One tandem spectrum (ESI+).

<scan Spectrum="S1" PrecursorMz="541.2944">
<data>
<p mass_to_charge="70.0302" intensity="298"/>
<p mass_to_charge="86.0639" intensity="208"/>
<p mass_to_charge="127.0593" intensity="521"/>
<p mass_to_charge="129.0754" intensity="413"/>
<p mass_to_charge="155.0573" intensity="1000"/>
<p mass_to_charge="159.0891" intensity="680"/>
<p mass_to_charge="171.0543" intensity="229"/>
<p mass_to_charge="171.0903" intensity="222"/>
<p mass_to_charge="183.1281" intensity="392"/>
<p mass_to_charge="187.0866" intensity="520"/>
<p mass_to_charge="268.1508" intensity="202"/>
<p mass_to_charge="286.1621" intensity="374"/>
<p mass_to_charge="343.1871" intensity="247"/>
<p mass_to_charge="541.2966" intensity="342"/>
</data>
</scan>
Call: Unassigned. Eluted at 2.2 min.

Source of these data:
Species: Propionibacterium sp.
MS platform: impact HD
Sample: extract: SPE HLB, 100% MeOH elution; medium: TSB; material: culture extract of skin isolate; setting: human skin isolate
Study: Human Skin Microbiome Isolates
Keywords: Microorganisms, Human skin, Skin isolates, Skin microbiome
